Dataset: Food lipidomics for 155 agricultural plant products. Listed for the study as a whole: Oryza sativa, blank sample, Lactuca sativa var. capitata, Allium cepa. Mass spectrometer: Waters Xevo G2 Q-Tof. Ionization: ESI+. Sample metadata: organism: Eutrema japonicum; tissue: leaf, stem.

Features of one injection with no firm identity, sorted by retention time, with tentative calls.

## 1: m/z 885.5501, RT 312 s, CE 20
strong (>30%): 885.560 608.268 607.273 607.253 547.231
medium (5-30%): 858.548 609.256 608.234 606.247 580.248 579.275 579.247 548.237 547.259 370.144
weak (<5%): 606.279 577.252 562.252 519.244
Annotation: Tentative composition C55H73N4O6+.
Ranked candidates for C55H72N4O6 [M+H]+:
  Pheophytin-b, C=Cc1c(C)c2cc3nc(c4c5[nH]c(cc6nc(cc1[nH]2)C(C=O)=C6CC)c(C)c5C(=O)C4C(=O)OC)C(CCC(=O)OCC=C(C)CCCC(C)CCCC(C)CCCC(C)C)C3C 30%
  none of these 70%
Peak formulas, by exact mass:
  885.560 C55H73N4O6+ (precursor)
  858.548 C54H72N3O6+ (loss of HCN)
  607.253 C35H35N4O6+
  606.279 C38H40NO6+
  580.248 C34H34N3O6+
  579.275 C37H39O6+
  579.247 C35H35N2O6+
  547.231 C33H31N4O4+
  370.144 C24H20NO3+

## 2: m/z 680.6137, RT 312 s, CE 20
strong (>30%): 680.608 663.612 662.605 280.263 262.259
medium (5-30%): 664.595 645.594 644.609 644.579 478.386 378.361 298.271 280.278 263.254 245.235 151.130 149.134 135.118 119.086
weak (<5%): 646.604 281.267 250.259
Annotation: Tentatively the lipid Cer 42:2;O4 (C42H81NO5, [M+H]+).
Peak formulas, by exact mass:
  664.595 C41H78NO5+ (loss of CH4)
  662.605 C42H80NO4+ (loss of H2O)
  298.271 C18H36NO2+
  280.263 C18H34NO+
  149.134 C11H17+
  135.118 C10H15+
  119.086 C9H11+

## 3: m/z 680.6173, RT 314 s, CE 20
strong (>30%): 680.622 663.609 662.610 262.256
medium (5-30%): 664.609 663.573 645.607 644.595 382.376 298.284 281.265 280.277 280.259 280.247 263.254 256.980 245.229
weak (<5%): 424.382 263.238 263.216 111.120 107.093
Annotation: C42H82NO5+; most likely C42H81NO5 as [M+H]+. No structure assigned.
Peak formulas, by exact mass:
  680.622 C42H82NO5+ (precursor)
  662.610 C42H80NO4+ (loss of H2O)
  644.595 C42H78NO3+ (loss of 2 H2O)
  424.382 C26H50NO3+
  263.238 C18H31O+
  245.229 C18H29+

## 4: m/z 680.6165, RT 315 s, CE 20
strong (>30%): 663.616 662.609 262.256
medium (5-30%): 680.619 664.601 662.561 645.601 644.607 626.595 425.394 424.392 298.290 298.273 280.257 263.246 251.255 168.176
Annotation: Tentatively the lipid Cer 42:2;O4 (C42H81NO5, [M+H]+).
Peak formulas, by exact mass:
  680.619 C42H82NO5+ (precursor)
  662.609 C42H80NO4+ (loss of H2O)
  425.394 C27H53O3+
  298.273 C18H36NO2+
  168.176 C11H22N+

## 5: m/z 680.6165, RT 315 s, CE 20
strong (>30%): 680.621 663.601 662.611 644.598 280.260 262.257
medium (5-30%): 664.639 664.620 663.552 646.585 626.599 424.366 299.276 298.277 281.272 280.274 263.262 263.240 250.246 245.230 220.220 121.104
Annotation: Tentative composition C42H82NO5+.
Peak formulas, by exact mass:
  680.621 C42H82NO5+ (precursor)
  662.611 C42H80NO4+ (loss of H2O)
  644.598 C42H78NO3+ (loss of 2 H2O)
  299.276 C22H35+
  298.277 C18H36NO2+
  263.240 C18H31O+

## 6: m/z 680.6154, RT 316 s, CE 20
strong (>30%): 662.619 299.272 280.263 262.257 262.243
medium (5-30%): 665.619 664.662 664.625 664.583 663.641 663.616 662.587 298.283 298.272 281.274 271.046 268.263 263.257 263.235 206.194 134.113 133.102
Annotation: Tentative composition C42H82NO5+. A better scan would help confirm this.

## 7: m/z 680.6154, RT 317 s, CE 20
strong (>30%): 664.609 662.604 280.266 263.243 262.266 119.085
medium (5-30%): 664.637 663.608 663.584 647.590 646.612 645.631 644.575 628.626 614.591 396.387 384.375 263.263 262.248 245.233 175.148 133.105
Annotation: Tentatively the lipid Cer 42:1;O5 (C42H83NO6, [M+H-H2O]+).
Peak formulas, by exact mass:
  662.604 C42H80NO4+ (loss of H2O)
  614.591 C41H76NO2+ (loss of CH6O3)
  396.387 C25H50NO2+
  280.266 C18H34NO+
  175.148 C13H19+
  119.085 C9H11+

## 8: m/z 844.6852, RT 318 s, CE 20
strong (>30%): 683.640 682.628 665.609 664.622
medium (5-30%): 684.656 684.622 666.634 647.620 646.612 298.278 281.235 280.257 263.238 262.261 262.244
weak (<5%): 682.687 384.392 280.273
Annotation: Tentatively the lipid HexCer 42:1;O4 (C48H93NO10, [M+H]+).
Peak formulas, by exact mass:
  684.656 C42H86NO5+ (loss of C6H8O5)
  684.622 C45H82NO3+ (loss of C3H12O7)
  683.640 C46H83O3+ (loss of C2H11NO7)
  666.634 C42H84NO4+ (loss of C6H10O6)
  665.609 C42H81O5+ (loss of C6H13NO5)
  664.622 C42H82NO4+ (loss of C6H12O6)
  646.612 C42H80NO3+ (loss of C6H14O7)
  263.238 C18H31O+

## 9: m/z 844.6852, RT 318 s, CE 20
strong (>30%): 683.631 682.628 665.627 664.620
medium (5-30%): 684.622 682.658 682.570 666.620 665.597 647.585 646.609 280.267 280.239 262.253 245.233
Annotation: C48H94NO10+; most likely C48H93NO10 as [M+H]+. No structure assigned.
Peak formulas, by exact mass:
  683.631 C46H83O3+ (loss of C2H11NO7)
  682.570 C40H76NO7+ (loss of C8H18O3)
  666.620 C45H80NO2+ (loss of C3H14O8)
  664.620 C42H82NO4+ (loss of C6H12O6)
  647.585 C38H79O7+ (loss of C10H15NO3)
  646.609 C42H80NO3+ (loss of C6H14O7)
  280.267 C18H34NO+
  262.253 C18H32N+

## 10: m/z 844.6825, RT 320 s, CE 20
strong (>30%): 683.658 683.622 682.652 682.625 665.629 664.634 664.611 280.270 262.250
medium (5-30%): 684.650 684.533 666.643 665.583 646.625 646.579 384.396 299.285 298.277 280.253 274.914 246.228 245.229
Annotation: Tentative composition C48H94NO10+.
Peak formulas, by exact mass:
  684.650 C42H86NO5+ (loss of C6H8O5)
  683.658 C43H87O5+ (loss of C5H7NO5)
  683.622 C42H83O6+ (loss of C6H11NO4)
  682.652 C46H84NO2+ (loss of C2H10O8)
  666.643 C42H84NO4+ (loss of C6H10O6)
  665.629 C46H81O2+ (loss of C2H13NO8)
  665.583 C45H77O3+ (loss of C3H17NO7)
  664.634 C46H82NO+ (loss of C2H12O9)
  646.625 C46H80N+ (loss of C2H14O10)
  298.277 C18H36NO2+
  262.250 C18H32N+

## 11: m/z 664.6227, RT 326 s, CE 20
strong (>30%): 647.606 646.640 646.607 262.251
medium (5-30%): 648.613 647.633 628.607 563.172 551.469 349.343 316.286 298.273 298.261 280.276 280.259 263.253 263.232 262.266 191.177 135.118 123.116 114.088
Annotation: C42H82NO4+; most likely C42H81NO4 as [M+H]+. No structure assigned.
Peak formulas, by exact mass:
  646.607 C42H80NO3+ (loss of H2O)
  628.607 C42H78NO2+ (loss of 2 H2O)
  349.343 C24H45O+
  316.286 C18H38NO3+
  298.273 C18H36NO2+
  262.251 C18H32N+
  135.118 C10H15+
  123.116 C9H15+

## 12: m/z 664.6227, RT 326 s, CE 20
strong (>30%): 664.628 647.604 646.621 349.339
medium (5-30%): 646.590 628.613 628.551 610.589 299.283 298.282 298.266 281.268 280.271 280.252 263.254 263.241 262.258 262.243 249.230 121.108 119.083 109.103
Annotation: Tentative composition C42H82NO4+.

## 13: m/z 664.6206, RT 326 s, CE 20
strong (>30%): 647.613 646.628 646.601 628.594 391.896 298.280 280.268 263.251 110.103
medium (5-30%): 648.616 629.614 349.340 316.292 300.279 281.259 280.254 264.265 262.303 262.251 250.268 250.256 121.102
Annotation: Tentative composition C42H82NO4+. A better scan would help confirm this. Much of the strong signal is not assigned to this ion.

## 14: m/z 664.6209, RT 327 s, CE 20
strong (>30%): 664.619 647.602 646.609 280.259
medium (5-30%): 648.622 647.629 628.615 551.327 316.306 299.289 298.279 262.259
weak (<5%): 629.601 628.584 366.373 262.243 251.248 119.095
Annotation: C42H82NO4+; most likely C42H81NO4 as [M+H]+. No structure assigned.
Peak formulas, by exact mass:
  664.619 C42H82NO4+ (precursor)
  647.602 C42H79O4+ (loss of NH3)
  646.609 C42H80NO3+ (loss of H2O)
  366.373 C24H48NO+

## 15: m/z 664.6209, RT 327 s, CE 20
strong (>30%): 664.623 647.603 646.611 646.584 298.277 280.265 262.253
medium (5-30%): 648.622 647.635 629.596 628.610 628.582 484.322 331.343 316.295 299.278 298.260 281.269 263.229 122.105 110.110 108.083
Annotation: C42H82NO4+; most likely C42H81NO4 as [M+H]+. No structure assigned.
Peak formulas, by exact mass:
  664.623 C42H82NO4+ (precursor)
  647.603 C42H79O4+ (loss of NH3)
  646.611 C42H80NO3+ (loss of H2O)
  298.277 C18H36NO2+
  280.265 C18H34NO+
  262.253 C18H32N+

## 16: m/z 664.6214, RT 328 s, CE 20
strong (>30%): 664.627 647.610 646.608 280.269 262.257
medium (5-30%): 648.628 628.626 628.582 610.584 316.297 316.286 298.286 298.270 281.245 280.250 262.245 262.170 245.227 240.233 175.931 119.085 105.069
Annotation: C42H82NO4+; most likely C42H81NO4 as [M+H]+. No structure assigned.

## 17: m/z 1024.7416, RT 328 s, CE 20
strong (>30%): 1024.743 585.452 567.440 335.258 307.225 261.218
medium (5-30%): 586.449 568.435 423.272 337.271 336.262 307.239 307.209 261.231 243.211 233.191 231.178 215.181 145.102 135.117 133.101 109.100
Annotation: Small ions: 135.117 C10H15+.

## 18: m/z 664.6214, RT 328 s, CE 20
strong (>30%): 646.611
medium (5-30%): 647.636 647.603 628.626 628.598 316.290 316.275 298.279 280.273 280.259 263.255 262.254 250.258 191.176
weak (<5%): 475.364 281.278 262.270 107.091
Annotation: C42H82NO4+; most likely C42H81NO4 as [M+H]+. No structure assigned.
Peak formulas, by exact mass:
  647.603 C42H79O4+ (loss of NH3)
  646.611 C42H80NO3+ (loss of H2O)
  628.598 C42H78NO2+ (loss of 2 H2O)
  262.254 C18H32N+

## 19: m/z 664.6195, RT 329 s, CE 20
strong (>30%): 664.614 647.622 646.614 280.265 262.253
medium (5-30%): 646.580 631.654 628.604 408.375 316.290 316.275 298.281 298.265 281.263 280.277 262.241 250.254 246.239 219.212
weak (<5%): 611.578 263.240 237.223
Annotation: C42H82NO4+; most likely C42H81NO4 as [M+H]+. No structure assigned.
Peak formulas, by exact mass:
  646.614 C42H80NO3+ (loss of H2O)
  628.604 C42H78NO2+ (loss of 2 H2O)
  611.578 C42H75O2+ (loss of 2 H2O + NH3)
  280.265 C18H34NO+
  263.240 C18H31O+
  262.253 C18H32N+
  250.254 C17H32N+
  237.223 C16H29O+
  219.212 C16H27+

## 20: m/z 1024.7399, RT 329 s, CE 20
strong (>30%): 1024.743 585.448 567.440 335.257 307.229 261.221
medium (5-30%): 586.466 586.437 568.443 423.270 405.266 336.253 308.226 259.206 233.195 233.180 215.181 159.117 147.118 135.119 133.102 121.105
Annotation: Small ions: 159.117 C12H15+, 133.102 C10H13+.

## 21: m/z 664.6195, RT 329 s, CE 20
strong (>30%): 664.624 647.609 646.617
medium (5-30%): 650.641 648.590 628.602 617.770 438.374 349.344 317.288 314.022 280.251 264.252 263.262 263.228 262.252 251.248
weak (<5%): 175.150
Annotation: Tentative composition C42H82NO4+.
Peak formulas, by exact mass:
  664.624 C42H82NO4+ (precursor)
  648.590 C41H78NO4+ (loss of CH4)
  646.617 C42H80NO3+ (loss of H2O)
  628.602 C42H78NO2+ (loss of 2 H2O)
  349.344 C24H45O+
  262.252 C18H32N+
  175.150 C13H19+

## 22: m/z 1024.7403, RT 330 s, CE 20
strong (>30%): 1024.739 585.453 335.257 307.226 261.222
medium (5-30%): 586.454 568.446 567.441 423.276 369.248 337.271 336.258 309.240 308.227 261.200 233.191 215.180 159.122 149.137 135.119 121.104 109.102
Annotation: Small ions: 109.102 C8H13+.
